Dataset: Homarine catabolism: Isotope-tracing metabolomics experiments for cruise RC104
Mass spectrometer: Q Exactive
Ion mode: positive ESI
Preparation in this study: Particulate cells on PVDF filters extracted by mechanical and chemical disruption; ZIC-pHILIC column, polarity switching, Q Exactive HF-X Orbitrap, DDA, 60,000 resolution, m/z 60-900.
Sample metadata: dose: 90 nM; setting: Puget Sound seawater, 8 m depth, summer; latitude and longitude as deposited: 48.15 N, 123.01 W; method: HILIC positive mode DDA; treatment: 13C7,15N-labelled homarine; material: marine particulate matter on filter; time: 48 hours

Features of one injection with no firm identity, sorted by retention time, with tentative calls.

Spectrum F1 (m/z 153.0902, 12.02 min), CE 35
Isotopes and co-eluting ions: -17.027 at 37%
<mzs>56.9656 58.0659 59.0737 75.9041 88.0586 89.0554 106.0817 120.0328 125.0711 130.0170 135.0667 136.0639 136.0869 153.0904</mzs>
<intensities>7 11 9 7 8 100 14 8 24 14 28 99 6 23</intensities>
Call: Losses from the precursor: NH3 to 136.0639. By mass alone: 136.0869 C7H10N3+, 125.0711 C6H9N2O+.

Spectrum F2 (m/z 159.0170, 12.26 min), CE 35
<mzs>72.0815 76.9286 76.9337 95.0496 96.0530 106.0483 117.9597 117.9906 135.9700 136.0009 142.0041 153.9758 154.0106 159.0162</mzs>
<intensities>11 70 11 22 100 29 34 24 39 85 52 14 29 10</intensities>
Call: Unassigned. The spectrum may be mixed.

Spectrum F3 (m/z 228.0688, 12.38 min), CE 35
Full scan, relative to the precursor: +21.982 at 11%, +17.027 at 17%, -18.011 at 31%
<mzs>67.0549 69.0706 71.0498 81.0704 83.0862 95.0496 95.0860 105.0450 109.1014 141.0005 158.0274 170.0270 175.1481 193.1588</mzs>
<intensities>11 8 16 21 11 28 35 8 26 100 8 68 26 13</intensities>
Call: Best ion formula, uncertain: C10H14NO3S+. The call may need more than this one scan.
Chance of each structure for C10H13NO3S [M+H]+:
  N-(3-oxobutyl)benzenesulfonamide, CC(=O)CCNS(=O)(=O)c1ccccc1, p=0.17
  something else, p=0.83
Peaks:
  67.0549: C5H7+
  69.0706: C5H9+
  71.0498: C4H7O+
  81.0704: C6H9+
  83.0862: C6H11+
  95.0496: C6H7O+
  95.0860: C7H11+
  109.1014: C8H13+
  141.0005: C6H5O2S+
  158.0274: C6H8NO2S+
  170.0270: C7H8NO2S+

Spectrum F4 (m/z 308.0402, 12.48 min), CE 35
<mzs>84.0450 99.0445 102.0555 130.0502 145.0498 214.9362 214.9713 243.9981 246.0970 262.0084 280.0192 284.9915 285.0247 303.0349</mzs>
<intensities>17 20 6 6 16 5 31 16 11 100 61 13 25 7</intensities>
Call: By mass alone: 102.0555 C4H8NO2+, 99.0445 C5H7O2+, 84.0450 C4H6NO+.

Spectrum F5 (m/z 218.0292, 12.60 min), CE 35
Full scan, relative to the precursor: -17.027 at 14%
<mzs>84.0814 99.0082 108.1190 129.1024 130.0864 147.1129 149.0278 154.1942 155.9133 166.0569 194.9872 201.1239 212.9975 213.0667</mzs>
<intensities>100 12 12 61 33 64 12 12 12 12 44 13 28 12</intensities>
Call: By mass alone: 99.0082 C4H3O3+.

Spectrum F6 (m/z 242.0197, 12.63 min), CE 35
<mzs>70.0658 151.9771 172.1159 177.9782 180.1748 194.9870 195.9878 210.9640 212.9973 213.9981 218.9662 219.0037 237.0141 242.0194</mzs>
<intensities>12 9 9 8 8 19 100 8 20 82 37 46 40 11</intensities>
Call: Unknown.

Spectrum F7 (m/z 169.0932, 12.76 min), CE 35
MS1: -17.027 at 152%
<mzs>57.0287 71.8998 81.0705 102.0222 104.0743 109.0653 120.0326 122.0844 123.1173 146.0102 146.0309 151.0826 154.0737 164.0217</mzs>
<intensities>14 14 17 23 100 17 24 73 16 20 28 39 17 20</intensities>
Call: Losses from the precursor: H2O to 151.0826. By mass alone: 123.1173 C9H15+.

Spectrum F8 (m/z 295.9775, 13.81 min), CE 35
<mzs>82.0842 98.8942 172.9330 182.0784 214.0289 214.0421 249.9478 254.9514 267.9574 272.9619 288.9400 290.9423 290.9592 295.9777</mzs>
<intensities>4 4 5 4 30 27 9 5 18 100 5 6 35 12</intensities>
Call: Reads as inorganic or metal-containing ion.

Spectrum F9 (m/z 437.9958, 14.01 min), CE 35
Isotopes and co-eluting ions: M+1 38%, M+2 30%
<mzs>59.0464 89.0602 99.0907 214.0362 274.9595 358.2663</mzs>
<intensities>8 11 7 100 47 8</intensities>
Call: By mass alone: 89.0602 C4H9O2+.

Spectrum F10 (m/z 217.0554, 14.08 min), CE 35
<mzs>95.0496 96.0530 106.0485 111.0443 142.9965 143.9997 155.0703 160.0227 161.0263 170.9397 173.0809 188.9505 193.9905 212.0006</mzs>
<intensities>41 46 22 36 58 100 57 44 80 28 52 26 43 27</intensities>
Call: Not annotated.

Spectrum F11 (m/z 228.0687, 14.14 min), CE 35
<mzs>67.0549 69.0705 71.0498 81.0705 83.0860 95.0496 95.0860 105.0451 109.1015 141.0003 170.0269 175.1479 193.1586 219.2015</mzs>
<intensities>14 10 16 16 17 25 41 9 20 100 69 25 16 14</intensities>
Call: Best ion formula, uncertain: C10H14NO3S+. The call may need more than this one scan. The spectrum may be mixed.
Chance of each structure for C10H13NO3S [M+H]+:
  N-(3-oxobutyl)benzenesulfonamide, CC(=O)CCNS(=O)(=O)c1ccccc1, p=0.12
  something else, p=0.88
Peaks:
  67.0549: C5H7+
  69.0705: C5H9+
  71.0498: C4H7O+
  81.0705: C6H9+
  83.0860: C6H11+
  95.0496: C6H7O+
  95.0860: C7H11+
  109.1015: C8H13+
  141.0003: C6H5O2S+
  170.0269: C7H8NO2S+

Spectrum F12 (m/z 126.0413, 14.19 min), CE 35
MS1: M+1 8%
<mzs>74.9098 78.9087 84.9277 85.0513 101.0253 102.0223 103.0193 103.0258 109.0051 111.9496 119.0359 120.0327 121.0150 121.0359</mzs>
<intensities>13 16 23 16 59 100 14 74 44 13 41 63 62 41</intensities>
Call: Unassigned.

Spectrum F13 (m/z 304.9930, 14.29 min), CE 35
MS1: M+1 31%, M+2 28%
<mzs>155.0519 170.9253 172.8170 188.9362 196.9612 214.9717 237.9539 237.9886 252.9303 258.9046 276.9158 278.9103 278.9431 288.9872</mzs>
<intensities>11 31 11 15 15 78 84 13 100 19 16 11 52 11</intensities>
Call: Reads as inorganic or metal-containing ion.

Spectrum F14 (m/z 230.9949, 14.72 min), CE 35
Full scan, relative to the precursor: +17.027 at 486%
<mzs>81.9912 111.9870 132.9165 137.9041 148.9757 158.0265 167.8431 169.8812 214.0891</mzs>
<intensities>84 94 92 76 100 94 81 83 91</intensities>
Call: Reads as inorganic or metal-containing ion.

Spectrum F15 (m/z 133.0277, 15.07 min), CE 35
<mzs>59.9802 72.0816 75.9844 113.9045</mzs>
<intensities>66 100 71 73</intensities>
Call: Reads as inorganic or metal-containing ion.

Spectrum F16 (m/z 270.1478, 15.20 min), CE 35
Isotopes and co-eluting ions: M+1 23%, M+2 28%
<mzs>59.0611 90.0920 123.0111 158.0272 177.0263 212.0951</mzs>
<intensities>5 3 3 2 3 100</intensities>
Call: Formula candidates: C9H24N3O4S+ (62% of fragment height).

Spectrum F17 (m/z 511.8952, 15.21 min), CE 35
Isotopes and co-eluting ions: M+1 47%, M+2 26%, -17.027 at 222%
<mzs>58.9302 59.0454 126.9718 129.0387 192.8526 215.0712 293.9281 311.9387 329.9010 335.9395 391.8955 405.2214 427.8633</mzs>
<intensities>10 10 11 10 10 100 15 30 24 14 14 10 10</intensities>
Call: Reads as inorganic or metal-containing ion.

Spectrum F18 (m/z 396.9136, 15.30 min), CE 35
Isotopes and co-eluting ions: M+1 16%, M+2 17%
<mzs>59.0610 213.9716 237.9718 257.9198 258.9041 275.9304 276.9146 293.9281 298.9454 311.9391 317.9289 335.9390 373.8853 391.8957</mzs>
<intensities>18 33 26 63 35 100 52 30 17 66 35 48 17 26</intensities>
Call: Reads as inorganic or metal-containing ion.

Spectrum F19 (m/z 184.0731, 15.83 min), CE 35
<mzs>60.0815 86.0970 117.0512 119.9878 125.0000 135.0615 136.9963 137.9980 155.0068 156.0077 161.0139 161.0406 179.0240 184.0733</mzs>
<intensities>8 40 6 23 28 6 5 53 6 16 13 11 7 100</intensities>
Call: Best ion formula, uncertain: C5H15NO4P+. The call may need more than this one scan. The spectrum may be mixed.

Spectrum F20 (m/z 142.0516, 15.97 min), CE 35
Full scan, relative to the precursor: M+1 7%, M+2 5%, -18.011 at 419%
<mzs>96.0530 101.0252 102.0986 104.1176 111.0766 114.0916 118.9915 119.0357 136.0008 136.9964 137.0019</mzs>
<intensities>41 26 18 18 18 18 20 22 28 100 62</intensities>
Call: Unassigned.

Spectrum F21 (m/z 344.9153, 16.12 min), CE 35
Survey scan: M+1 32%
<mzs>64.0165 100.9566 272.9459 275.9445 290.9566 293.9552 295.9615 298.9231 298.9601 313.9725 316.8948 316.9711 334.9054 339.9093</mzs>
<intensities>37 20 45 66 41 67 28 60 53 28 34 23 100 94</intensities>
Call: Reads as inorganic or metal-containing ion.

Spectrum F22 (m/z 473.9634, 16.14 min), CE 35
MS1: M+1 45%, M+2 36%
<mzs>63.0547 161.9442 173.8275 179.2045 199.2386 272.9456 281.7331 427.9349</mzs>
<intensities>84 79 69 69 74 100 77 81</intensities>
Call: Reads as inorganic or metal-containing ion.

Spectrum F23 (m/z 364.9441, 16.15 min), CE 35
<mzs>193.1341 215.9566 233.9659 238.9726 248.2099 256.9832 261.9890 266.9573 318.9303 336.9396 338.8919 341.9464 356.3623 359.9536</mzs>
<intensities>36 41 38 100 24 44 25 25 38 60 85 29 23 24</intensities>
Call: Reads as inorganic or metal-containing ion.

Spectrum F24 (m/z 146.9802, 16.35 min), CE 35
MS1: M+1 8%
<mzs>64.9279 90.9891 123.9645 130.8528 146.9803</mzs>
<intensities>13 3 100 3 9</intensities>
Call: Reads as inorganic or metal-containing ion.

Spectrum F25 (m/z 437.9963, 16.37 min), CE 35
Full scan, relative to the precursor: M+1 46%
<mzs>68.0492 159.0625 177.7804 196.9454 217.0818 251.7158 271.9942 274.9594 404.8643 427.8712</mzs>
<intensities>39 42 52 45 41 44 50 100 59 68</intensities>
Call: Reads as inorganic or metal-containing ion.

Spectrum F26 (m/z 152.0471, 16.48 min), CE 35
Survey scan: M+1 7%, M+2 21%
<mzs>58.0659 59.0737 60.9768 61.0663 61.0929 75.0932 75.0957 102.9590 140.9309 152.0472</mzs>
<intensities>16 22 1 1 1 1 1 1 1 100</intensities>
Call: C6H11KNO+; most likely C6H11NO as [M+K]+. No structure assigned. This ion alone may not settle the call.
Peaks:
  58.0659: C3H8N+
  152.0472: C6H11KNO+ (precursor)

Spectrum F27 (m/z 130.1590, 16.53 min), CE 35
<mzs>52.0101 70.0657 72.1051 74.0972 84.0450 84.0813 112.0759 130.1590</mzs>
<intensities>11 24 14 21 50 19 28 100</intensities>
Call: Best ion formula, uncertain: C8H20N+. The spectrum may be mixed.

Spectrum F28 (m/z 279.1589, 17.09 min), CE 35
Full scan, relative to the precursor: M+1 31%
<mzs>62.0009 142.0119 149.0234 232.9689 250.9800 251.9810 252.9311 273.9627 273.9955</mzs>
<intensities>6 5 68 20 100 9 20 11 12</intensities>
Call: Ion formula C16H23O4+; adduct and structure open. Some main peaks are unassigned, so the spectrum may be mixed.

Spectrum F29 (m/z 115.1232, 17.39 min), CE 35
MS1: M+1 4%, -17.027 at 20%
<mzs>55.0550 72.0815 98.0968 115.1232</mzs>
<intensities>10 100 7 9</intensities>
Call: C6H15N2+; most likely C6H14N2 as [M+H]+. No structure assigned.
Chance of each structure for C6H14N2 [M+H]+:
  2,4,5-trimethylimidazolidine, CC1NC(C)C(C)N1, p=0.05
  2-methyl-1,3-diazepane, CC1NCCCCN1, p=0.04
  N'-ethenylbutane-1,4-diamine, C=CNCCCCN, p=0.04
  2-(aziridin-1-yl)-2-methylpropan-1-amine, CC(C)(CN)N1CC1, p=0.03
  something else, p=0.84
Peaks:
  55.0550: C4H7+
  72.0815: C4H10N+
  98.0968: C6H12N+
  115.1232: C6H15N2+ (precursor)
